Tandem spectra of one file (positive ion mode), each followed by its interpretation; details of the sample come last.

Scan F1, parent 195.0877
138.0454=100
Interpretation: Ion formula probably C8H11N4O2+. This scan alone may not settle the call. Some main peaks are unassigned, so the spectrum may be mixed. Retention 9 s. Collision energy 35.

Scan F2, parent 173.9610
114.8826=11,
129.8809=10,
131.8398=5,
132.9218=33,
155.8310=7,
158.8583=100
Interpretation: Likely inorganic or metal-containing ion. Retention 20 s. Collision energy 35.

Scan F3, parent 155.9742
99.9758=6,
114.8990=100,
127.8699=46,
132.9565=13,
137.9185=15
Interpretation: Likely inorganic or metal-containing ion. Retention 20 s. Collision energy 35.

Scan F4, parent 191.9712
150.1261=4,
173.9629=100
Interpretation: Likely inorganic or metal-containing ion. Retention 40 s. Collision energy 35.

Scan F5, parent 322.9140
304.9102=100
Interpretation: Likely inorganic or metal-containing ion. Retention 40 s. Collision energy 35.

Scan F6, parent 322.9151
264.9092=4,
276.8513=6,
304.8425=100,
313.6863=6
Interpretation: Likely inorganic or metal-containing ion. Retention 73 s. Collision energy 35.

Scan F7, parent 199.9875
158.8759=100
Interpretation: Likely inorganic or metal-containing ion. Retention 310 s. Collision energy 35.

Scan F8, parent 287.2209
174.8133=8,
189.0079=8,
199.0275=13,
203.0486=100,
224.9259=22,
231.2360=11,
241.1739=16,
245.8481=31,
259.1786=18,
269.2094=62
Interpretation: Ion formula probably C16H31O4+. This scan alone may not settle the call. Some main peaks are unassigned, so the spectrum may be mixed. Retention 318 s. Collision energy 35.

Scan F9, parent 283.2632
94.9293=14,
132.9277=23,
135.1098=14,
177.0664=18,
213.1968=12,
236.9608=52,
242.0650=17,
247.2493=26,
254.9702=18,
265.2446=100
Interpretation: Ion formula probably C18H35O2+. Some main peaks are unassigned, so the spectrum may be mixed. Retention 341 s. Collision energy 35.

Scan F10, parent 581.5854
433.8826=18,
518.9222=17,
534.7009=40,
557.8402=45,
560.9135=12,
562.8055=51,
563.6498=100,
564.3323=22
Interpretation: Likely inorganic or metal-containing ion. Retention 349 s. Collision energy 35.

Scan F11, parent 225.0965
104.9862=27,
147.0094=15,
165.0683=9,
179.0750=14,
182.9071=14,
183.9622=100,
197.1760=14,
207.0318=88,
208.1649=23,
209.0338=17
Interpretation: Ion formula probably C8H17O7+. Another ion of the same compound would help confirm this. Some main peaks are unassigned, so the spectrum may be mixed. Retention 351 s. Collision energy 35.

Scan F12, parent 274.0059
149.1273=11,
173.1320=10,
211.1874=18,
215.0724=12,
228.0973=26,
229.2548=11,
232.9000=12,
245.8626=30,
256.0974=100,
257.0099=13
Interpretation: Not annotated. Retention 362 s. Collision energy 35.

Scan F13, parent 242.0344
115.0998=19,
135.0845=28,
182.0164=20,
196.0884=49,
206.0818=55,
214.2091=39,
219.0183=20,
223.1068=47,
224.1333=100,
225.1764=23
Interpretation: Unassigned. The spectrum may be mixed. Retention 388 s. Collision energy 35.

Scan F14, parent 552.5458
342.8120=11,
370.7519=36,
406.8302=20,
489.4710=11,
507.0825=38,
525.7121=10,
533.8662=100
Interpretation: Likely inorganic or metal-containing ion. Retention 399 s. Collision energy 35.

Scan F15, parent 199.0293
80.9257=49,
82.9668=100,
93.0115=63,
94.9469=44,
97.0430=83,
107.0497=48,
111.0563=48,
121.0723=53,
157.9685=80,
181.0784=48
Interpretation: No confident match or formula. Retention 438 s. Collision energy 35.

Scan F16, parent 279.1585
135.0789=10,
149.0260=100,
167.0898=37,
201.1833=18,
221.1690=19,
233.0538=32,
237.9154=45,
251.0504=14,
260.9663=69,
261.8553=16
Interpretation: Ion formula probably C16H23O4+. May be an in-source fragment. Some main peaks are unassigned, so the spectrum may be mixed. Retention 480 s. Collision energy 35.

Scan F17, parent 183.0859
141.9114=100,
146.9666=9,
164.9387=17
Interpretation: Composition C6H15O6+; not identified further. This scan alone may not settle the call. Some main peaks are unassigned, so the spectrum may be mixed. The spectrum may be mixed. Retention 491 s. Collision energy 35.

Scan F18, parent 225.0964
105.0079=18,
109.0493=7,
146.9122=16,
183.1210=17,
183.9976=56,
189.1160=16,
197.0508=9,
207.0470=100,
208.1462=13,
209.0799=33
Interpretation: Ion formula probably C8H17O7+. Another ion of the same compound would help confirm this. Some main peaks are unassigned, so the spectrum may be mixed. Retention 505 s. Collision energy 35.

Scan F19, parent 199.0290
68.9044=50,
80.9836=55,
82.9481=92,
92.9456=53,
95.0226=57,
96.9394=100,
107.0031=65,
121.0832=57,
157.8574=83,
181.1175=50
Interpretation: Unknown. Retention 509 s. Collision energy 35.

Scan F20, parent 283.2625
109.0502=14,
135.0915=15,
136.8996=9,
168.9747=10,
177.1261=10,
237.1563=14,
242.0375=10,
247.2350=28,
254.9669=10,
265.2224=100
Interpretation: Unassigned. Retention 533 s. Collision energy 35.

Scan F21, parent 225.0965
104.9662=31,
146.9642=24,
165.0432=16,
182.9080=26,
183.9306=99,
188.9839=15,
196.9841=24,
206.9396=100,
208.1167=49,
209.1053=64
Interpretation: Ion formula probably C8H17O7+. Another ion of the same compound would help confirm this. Some main peaks are unassigned, so the spectrum may be mixed. Retention 541 s. Collision energy 35.

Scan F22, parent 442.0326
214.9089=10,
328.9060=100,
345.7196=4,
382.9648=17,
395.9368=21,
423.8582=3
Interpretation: Likely inorganic or metal-containing ion. Retention 581 s. Collision energy 35.

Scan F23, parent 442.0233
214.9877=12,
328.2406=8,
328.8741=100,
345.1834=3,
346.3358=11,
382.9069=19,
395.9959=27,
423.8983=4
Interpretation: Likely inorganic or metal-containing ion. The spectrum may be mixed. Retention 582 s. Collision energy 35.

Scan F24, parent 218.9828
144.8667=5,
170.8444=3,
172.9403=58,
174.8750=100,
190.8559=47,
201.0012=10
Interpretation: Likely inorganic or metal-containing ion. Retention 583 s. Collision energy 35.

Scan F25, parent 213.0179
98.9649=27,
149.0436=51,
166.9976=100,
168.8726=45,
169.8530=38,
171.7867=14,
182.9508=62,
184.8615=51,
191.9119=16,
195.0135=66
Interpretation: Likely inorganic or metal-containing ion. Retention 585 s. Collision energy 35.

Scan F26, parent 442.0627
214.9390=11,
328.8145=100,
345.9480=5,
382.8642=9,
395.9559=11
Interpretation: Likely inorganic or metal-containing ion. Retention 588 s. Collision energy 35.

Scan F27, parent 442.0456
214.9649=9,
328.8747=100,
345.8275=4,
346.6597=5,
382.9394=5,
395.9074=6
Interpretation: Likely inorganic or metal-containing ion. Retention 598 s. Collision energy 35.

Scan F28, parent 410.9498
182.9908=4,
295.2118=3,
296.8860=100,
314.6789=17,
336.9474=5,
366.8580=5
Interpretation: Likely inorganic or metal-containing ion. Retention 601 s. Collision energy 35.

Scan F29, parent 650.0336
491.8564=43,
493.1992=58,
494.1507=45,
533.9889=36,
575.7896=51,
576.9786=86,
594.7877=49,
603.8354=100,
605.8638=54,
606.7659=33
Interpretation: Likely inorganic or metal-containing ion. Retention 604 s. Collision energy 35.

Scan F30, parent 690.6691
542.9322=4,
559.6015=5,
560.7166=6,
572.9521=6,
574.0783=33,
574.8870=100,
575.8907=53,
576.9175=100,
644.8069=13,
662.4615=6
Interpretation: Likely inorganic or metal-containing ion. Retention 606 s. Collision energy 35.

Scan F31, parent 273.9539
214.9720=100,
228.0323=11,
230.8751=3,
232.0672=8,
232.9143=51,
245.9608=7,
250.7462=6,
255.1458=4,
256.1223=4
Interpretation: Likely inorganic or metal-containing ion. The spectrum may be mixed. Retention 610 s. Collision energy 35.

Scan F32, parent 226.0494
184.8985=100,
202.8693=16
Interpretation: Likely inorganic or metal-containing ion. The spectrum may be mixed. Retention 614 s. Collision energy 35.

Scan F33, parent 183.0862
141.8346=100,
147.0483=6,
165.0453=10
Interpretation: Ion formula probably C6H15O6+. Some main peaks are unassigned, so the spectrum may be mixed. The spectrum may be mixed. Retention 627 s. Collision energy 35.

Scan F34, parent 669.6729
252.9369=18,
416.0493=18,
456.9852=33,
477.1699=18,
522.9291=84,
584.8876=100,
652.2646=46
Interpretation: Likely inorganic or metal-containing ion. Retention 671 s. Collision energy 35.

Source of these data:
Listed for the study as a whole: Petroselinum crispum, blank sample
MS platform: LTQ-FT (Thermo Fisher Scientific)
Run details: organism: Petroselinum crispum; cultivar: Paramount; tissue: shoot; treatment: greenhouse grown, 34S labeled
Study: LC-MS analysis of parsley
Repository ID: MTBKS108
